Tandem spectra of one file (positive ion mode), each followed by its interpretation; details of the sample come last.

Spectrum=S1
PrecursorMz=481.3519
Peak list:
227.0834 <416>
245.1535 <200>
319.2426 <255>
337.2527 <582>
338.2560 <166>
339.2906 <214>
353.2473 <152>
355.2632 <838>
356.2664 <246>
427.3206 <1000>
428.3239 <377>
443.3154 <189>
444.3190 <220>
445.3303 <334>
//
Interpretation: Ion C28H49O6+, likely [M+H]+ of C28H48O6; structure open. Eluted at 647 s.

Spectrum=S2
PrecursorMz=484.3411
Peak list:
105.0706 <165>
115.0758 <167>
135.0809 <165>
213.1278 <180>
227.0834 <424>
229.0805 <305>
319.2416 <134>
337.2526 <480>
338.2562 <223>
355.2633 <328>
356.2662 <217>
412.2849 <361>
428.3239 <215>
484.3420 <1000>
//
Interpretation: Best ion formula, uncertain: C30H46NO4+. Another ion of the same compound would help confirm this. Eluted at 647 s.
Fragment ions: m/z 105.0706 C8H9+; m/z 115.0758 C6H11O2+; m/z 135.0809 C9H11O+; m/z 213.1278 C15H17O+; m/z 319.2416 C24H31+; m/z 337.2526 C24H33O+; m/z 355.2633 C24H35O2+; m/z 412.2849 C26H38NO3+; m/z 484.3420 precursor

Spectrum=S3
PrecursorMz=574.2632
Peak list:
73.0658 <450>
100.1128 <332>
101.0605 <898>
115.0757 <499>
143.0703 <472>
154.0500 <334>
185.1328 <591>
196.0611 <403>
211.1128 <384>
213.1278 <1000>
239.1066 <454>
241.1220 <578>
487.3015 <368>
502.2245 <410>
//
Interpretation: Ion C30H40NO10+, likely [M+H]+ of C30H39NO10; structure open. A better scan would help confirm this. Eluted at 648 s.
Fragment ions: m/z 73.0658 C4H9O+; m/z 100.1128 C6H14N+; m/z 101.0605 C5H9O2+; m/z 115.0757 C6H11O2+; m/z 154.0500 C7H8NO3+; m/z 185.1328 C14H17+; m/z 196.0611 C9H10NO4+; m/z 211.1128 C15H15O+; m/z 213.1278 C15H17O+; m/z 239.1066 C16H15O2+; m/z 241.1220 C16H17O2+; m/z 502.2245 C30H32NO6+

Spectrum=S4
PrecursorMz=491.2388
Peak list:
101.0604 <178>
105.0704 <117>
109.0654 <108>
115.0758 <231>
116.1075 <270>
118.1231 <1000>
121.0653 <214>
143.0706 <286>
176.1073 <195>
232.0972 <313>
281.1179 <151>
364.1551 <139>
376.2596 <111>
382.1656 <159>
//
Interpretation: Best ion formula, uncertain: C25H35N2O8+. Eluted at 648 s.
Fragment ions: m/z 101.0604 C5H9O2+; m/z 105.0704 C8H9+; m/z 109.0654 C7H9O+; m/z 115.0758 C6H11O2+; m/z 116.1075 C6H14NO+; m/z 118.1231 C6H16NO+; m/z 121.0653 C8H9O+; m/z 176.1073 C11H14NO+; m/z 232.0972 C13H14NO3+; m/z 281.1179 C18H17O3+; m/z 364.1551 C22H22NO4+; m/z 382.1656 C22H24NO5+

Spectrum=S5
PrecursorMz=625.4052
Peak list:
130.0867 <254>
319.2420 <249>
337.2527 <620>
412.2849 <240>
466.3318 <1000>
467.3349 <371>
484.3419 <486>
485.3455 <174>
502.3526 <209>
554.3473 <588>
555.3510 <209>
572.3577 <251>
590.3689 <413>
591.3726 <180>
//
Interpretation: Ion C33H57N2O9+, likely [M+NH4]+ of C33H53NO9; structure open. Eluted at 649 s.
Fragment ions: m/z 130.0867 C6H12NO2+; m/z 319.2420 C24H31+; m/z 337.2527 C24H33O+; m/z 412.2849 C23H40O6+•; m/z 466.3318 C30H44NO3+; m/z 502.3526 C30H48NO5+; m/z 572.3577 C33H50NO7+; m/z 590.3689 C33H52NO8+

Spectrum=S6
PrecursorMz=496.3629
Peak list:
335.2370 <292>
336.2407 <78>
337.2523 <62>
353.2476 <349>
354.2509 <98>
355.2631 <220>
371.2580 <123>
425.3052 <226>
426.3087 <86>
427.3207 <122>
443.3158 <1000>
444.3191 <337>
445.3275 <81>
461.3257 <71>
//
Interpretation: [M+NH4]+ of C28H46O6; probably CCC(O)COC(=O)CCC(C)C1CCC2C3C(=O)CC4CC(O)CCC4(C)C3CC(O)C12C or a near isomer. Eluted at 649 s.

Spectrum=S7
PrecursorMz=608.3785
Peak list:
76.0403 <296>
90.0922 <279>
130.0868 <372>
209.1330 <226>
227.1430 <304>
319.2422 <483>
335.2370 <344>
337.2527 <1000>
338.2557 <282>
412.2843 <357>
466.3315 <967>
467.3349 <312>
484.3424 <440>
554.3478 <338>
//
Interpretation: Ion C33H54NO9+, likely [M+H]+ of C33H53NO9; structure open. Eluted at 649 s.
Fragment ions: m/z 76.0403 C2H6NO2+; m/z 90.0922 C4H12NO+; m/z 130.0868 C6H12NO2+; m/z 209.1330 C16H17+; m/z 227.1430 C16H19O+; m/z 319.2422 C24H31+; m/z 337.2527 C24H33O+; m/z 412.2843 C26H38NO3+; m/z 466.3315 C30H44NO3+; m/z 484.3424 C30H46NO4+; m/z 554.3478 C33H48NO6+

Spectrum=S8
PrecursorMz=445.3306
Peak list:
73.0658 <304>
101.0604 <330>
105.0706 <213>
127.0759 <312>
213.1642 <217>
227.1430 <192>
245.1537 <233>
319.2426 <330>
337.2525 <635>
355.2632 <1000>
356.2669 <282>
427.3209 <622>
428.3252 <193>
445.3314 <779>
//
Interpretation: Best ion formula, uncertain: C28H45O4+. Class: Steroids and steroid derivatives. Eluted at 649 s.
Fragment ions: m/z 73.0658 C4H9O+; m/z 101.0604 C5H9O2+; m/z 105.0706 C8H9+; m/z 127.0759 C7H11O2+; m/z 213.1642 C16H21+; m/z 227.1430 C16H19O+; m/z 245.1537 C16H21O2+; m/z 355.2632 C24H35O2+; m/z 427.3209 C28H43O3+; m/z 445.3314 precursor
Candidates for C28H48O6 [M+H-2H2O]+, with the chance of each: 7% CCC(O)COC(=O)CCC(C)C1CCC2C3C(O)CC4CC(O)CCC4(C)C3CC(O)C12C; 7% CC(O)C(C)OC(=O)CCC(C)C1CCC2C3C(O)CC4CC(O)CCC4(C)C3CC(O)C12C; 5% CCC(CO)OC(=O)CCC(C)C1CCC2C3C(O)CC4CC(O)CCC4(C)C3CC(O)C12C; 81% not listed

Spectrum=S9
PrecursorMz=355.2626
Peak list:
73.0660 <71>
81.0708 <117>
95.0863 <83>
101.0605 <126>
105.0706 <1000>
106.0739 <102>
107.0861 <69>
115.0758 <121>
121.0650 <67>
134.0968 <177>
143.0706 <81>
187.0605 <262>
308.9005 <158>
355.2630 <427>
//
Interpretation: Best ion formula, uncertain: C24H35O2+. Possibly formed in the source. Eluted at 649 s.
Fragment ions: m/z 73.0660 C4H9O+; m/z 81.0708 C6H9+; m/z 95.0863 C7H11+; m/z 101.0605 C5H9O2+; m/z 105.0706 C8H9+; m/z 107.0861 C8H11+; m/z 115.0758 C6H11O2+; m/z 121.0650 C8H9O+; m/z 355.2630 precursor

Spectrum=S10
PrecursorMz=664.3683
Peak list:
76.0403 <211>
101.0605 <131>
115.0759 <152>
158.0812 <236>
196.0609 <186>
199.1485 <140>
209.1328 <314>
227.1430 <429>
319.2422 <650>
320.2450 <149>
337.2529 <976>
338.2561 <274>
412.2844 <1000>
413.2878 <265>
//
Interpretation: Formula candidates: C35H54NO11+ (score 0.37, explains 95%). Fragments with one fitting formula: 101.0605 C5H9O2+, 76.0403 C2H6NO2+. Eluted at 650 s.

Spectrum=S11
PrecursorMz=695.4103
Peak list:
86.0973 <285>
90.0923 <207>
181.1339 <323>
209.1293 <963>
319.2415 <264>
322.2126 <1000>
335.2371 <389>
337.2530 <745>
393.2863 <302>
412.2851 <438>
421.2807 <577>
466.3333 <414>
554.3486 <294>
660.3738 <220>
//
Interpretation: Mass differences fit H2O + NH3 to 660.3738. Fragments with one fitting formula: 90.0923 C4H12NO+, 86.0973 C5H12N+. Eluted at 650 s.

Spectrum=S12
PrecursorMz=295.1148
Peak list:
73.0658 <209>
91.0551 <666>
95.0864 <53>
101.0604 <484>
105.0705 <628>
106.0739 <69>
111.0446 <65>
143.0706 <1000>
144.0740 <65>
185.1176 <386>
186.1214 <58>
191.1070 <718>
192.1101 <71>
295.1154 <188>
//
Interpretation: Ion C13H20NaO6+, likely [M+Na]+ of C13H20O6; structure open. Eluted at 650 s.
Fragment ions: m/z 73.0658 C4H9O+; m/z 91.0551 C7H7+; m/z 95.0864 C7H11+; m/z 101.0604 C5H9O2+; m/z 105.0705 C8H9+; m/z 111.0446 C6H7O2+; m/z 185.1176 C10H17O3+; m/z 191.1070 C12H15O2+; m/z 295.1154 precursor

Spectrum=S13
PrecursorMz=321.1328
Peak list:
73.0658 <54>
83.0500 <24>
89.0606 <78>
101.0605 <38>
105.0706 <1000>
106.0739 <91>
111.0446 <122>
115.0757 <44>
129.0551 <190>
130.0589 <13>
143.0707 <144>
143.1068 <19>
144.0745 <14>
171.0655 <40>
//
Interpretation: Ion C17H21O6+, likely [M+H]+ of C17H20O6; structure open. Eluted at 651 s.
Fragment ions: m/z 73.0658 C4H9O+; m/z 89.0606 C4H9O2+; m/z 105.0706 C8H9+; m/z 111.0446 C6H7O2+; m/z 115.0757 C6H11O2+; m/z 129.0551 C6H9O3+

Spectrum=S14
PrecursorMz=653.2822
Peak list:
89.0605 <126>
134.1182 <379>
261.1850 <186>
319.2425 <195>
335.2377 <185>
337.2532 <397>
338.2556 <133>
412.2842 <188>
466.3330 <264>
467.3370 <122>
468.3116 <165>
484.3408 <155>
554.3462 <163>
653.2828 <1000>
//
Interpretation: Fragments with one fitting formula: 134.1182 C6H16NO2+, 89.0605 C4H9O2+. Eluted at 651 s.

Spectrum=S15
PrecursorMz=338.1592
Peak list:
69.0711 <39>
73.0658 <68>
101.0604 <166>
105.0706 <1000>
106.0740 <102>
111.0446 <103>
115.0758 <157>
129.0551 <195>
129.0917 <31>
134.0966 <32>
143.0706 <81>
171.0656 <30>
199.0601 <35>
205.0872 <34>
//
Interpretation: Best ion formula, uncertain: C17H24NO6+. Eluted at 652 s.
Fragment ions: m/z 73.0658 C4H9O+; m/z 101.0604 C5H9O2+; m/z 105.0706 C8H9+; m/z 111.0446 C6H7O2+; m/z 115.0758 C6H11O2+; m/z 129.0551 C6H9O3+

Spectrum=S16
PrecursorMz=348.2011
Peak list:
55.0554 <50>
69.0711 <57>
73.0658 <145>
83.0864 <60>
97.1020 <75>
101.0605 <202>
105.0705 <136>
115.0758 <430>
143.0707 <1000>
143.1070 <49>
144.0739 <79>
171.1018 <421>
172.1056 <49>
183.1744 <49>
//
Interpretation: Ion C16H30NO7+, likely [M+NH4]+ of C16H26O7; structure open. Eluted at 652 s.
Fragment ions: m/z 55.0554 C4H7+; m/z 69.0711 C5H9+; m/z 73.0658 C4H9O+; m/z 83.0864 C6H11+; m/z 97.1020 C7H13+; m/z 101.0605 C5H9O2+; m/z 105.0705 C8H9+; m/z 115.0758 C6H11O2+; m/z 143.1070 C8H15O2+; m/z 171.1018 C9H15O3+; m/z 183.1744 C12H23O+

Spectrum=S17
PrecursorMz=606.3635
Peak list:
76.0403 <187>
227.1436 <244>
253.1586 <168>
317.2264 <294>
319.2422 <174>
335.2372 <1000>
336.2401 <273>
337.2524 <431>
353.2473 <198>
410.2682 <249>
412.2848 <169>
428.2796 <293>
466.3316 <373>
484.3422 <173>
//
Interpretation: Ion C33H52NO9+, likely [M+H]+ of C33H51NO9; structure open. Class: Steroids and steroid derivatives. Eluted at 652 s.
Fragment ions: m/z 76.0403 C2H6NO2+; m/z 227.1436 C16H19O+; m/z 253.1586 C18H21O+; m/z 317.2264 C24H29+; m/z 319.2422 C24H31+; m/z 335.2372 C24H31O+; m/z 337.2524 C24H33O+; m/z 353.2473 C24H33O2+; m/z 412.2848 C26H38NO3+; m/z 428.2796 C26H38NO4+; m/z 466.3316 C30H44NO3+; m/z 484.3422 C30H46NO4+

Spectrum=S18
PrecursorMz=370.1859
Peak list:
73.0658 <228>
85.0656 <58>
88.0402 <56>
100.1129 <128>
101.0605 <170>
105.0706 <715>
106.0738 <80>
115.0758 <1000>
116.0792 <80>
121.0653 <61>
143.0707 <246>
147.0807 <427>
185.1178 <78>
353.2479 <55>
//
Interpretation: Best ion formula, uncertain: C16H29NNaO7+. Another ion of the same compound would help confirm this. Eluted at 653 s.
Fragment ions: m/z 73.0658 C4H9O+; m/z 85.0656 C5H9O+; m/z 88.0402 C3H6NO2+; m/z 100.1129 C6H14N+; m/z 101.0605 C5H9O2+; m/z 105.0706 C8H9+; m/z 115.0758 C6H11O2+; m/z 121.0653 C8H9O+; m/z 147.0807 C10H11O+; m/z 185.1178 C10H17O3+

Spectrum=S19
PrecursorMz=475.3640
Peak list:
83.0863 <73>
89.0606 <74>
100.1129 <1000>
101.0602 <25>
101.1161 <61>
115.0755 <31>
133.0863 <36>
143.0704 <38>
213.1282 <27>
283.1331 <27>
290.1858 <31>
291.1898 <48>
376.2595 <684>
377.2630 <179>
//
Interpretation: Formula candidates: C27H47N4O3+ (score 0.13, explains 67%). Fragments with one fitting formula: 100.1129 C6H14N+, 89.0606 C4H9O2+, 83.0863 C6H11+. Eluted at 653 s.

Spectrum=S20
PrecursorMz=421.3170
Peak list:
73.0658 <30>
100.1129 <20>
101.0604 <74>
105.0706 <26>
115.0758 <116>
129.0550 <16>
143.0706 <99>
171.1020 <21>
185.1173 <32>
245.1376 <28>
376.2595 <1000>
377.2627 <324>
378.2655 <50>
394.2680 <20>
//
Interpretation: Mass differences fit C2H7N to 376.2595. Fragments with one fitting formula: 101.0604 C5H9O2+. Eluted at 653 s.

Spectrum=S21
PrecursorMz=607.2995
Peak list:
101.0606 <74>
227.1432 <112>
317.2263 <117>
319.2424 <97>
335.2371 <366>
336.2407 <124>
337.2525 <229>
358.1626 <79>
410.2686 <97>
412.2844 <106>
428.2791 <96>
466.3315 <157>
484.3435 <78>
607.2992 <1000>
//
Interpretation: Fragments with one fitting formula: 101.0606 C5H9O2+. Eluted at 653 s.

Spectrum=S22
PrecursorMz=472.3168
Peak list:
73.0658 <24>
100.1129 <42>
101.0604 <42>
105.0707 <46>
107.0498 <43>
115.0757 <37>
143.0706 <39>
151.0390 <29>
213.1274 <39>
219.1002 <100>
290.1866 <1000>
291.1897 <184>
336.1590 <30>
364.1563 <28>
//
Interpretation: Formula candidates: C27H42N3O4+ (score 0.10, explains 75%). Eluted at 653 s.

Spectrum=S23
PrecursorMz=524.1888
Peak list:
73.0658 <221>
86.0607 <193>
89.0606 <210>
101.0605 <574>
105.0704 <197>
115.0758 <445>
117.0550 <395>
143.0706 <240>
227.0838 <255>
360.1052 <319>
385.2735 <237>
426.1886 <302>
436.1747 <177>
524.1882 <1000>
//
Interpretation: Ion C26H31NNaO9+, likely [M+Na]+ of C26H31NO9; structure open. Another ion of the same compound would help confirm this. Eluted at 654 s.
Fragment ions: m/z 73.0658 C4H9O+; m/z 86.0607 C4H8NO+; m/z 89.0606 C4H9O2+; m/z 101.0605 C5H9O2+; m/z 105.0704 C8H9+; m/z 115.0758 C6H11O2+; m/z 117.0550 C5H9O3+; m/z 360.1052 C16H19NNaO7+; m/z 426.1886 C22H29NNaO6+; m/z 524.1882 precursor

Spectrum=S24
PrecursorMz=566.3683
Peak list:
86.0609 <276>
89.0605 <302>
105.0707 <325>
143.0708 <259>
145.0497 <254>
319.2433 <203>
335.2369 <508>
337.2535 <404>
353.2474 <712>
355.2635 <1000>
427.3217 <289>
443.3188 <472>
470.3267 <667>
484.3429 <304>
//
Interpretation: Best ion formula, uncertain: C31H52NO8+. Eluted at 655 s.
Fragment ions: m/z 105.0707 C8H9+; m/z 145.0497 C6H9O4+; m/z 355.2635 C24H35O2+; m/z 427.3217 C28H43O3+; m/z 443.3188 C28H43O4+; m/z 470.3267 C29H44NO4+; m/z 484.3429 C30H46NO4+

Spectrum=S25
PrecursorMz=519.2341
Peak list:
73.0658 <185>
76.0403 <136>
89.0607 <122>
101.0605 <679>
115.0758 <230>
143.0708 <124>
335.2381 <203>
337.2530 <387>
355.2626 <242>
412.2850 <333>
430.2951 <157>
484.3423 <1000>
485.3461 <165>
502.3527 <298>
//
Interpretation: Best ion formula, uncertain: C26H35N2O9+. Another ion of the same compound would help confirm this. Eluted at 655 s.
Fragment ions: m/z 73.0658 C4H9O+; m/z 76.0403 C2H6NO2+; m/z 89.0607 C4H9O2+; m/z 101.0605 C5H9O2+; m/z 115.0758 C6H11O2+; m/z 335.2381 C24H31O+; m/z 337.2530 C24H33O+; m/z 355.2626 C24H35O2+

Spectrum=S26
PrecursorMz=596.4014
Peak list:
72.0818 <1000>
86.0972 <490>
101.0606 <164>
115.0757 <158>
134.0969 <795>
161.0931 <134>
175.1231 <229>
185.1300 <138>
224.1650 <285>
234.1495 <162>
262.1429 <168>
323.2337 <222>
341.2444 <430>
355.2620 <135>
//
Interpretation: Ion C30H54N5O7+, likely [M+H]+ of C30H53N5O7; structure open. Eluted at 655 s.
Fragment ions: m/z 72.0818 C4H10N+; m/z 86.0972 C5H12N+; m/z 101.0606 C5H9O2+; m/z 115.0757 C6H11O2+; m/z 134.0969 C9H12N+; m/z 161.0931 C6H13N2O3+; m/z 175.1231 C11H15N2+; m/z 185.1300 C9H17N2O2+; m/z 224.1650 C13H22NO2+; m/z 234.1495 C14H20NO2+; m/z 323.2337 C18H31N2O3+; m/z 341.2444 C18H33N2O4+; m/z 355.2620 C19H35N2O4+
Candidates for C30H53N5O7 [M+H]+, with the chance of each: 7% CCCCCCCCC1CC(=O)NCC(=O)NC(C(C)C)C(=O)NC(CC(C)C)C(=O)NC(C)C(=O)NC(C)C(=O)O1 (in silico); 4% emericellamide D, CCCCCCC(C)C1CC(=O)NCC(=O)NC(C(C)C)C(=O)NC(CC(C)C)C(=O)NC(C)C(=O)NC(C)C(=O)O1; 3% emericellamide C, CCCCCCCC1OC(=O)C(C)NC(=O)C(C)NC(=O)C(CC(C)C)NC(=O)C(C(C)C)NC(=O)CNC(=O)C1C; 86% not listed

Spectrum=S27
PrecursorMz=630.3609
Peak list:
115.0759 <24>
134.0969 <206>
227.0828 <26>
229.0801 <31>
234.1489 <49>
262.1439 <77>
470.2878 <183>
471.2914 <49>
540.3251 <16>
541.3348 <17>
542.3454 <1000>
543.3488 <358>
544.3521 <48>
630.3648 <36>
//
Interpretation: Best ion formula, uncertain: C33H53NNaO9+. Another ion of the same compound would help confirm this. Eluted at 655 s.
Fragment ions: m/z 134.0969 C9H12N+; m/z 470.2878 C26H41NNaO5+; m/z 542.3454 C30H49NNaO6+; m/z 630.3648 precursor

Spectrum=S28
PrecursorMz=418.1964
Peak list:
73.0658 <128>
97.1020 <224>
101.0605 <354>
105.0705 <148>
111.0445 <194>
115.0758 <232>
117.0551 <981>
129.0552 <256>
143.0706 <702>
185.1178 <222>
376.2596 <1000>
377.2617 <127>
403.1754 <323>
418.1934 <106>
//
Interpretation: Best ion formula, uncertain: C21H28N3O6+. Eluted at 655 s.
Fragment ions: m/z 73.0658 C4H9O+; m/z 97.1020 C7H13+; m/z 101.0605 C5H9O2+; m/z 105.0705 C8H9+; m/z 111.0445 C6H7O2+; m/z 115.0758 C6H11O2+; m/z 117.0551 C5H9O3+; m/z 129.0552 C6H9O3+; m/z 185.1178 C10H17O3+; m/z 403.1754 C20H25N3O6+•

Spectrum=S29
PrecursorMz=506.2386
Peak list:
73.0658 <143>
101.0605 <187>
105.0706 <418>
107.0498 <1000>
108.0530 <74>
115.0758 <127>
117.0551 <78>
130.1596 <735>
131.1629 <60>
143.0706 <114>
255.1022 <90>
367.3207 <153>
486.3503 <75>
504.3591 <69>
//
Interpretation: Best ion formula, uncertain: C26H36NO9+. Eluted at 655 s.
Fragment ions: m/z 73.0658 C4H9O+; m/z 101.0605 C5H9O2+; m/z 105.0706 C8H9+; m/z 107.0498 C7H7O+; m/z 115.0758 C6H11O2+; m/z 117.0551 C5H9O3+; m/z 130.1596 C8H20N+; m/z 255.1022 C16H15O3+

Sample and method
Sample origin: Fusarium fujikuroi
Mass spectrometer: Q Exactive
Sample: material: culture extract; treatment: conditioned medium of R. solanacearum ΔrmyA mutant (no ralsolamycin); medium: high-nitrogen ICI medium (60 mM NH4NO3)
Title: Fusarium
Accession: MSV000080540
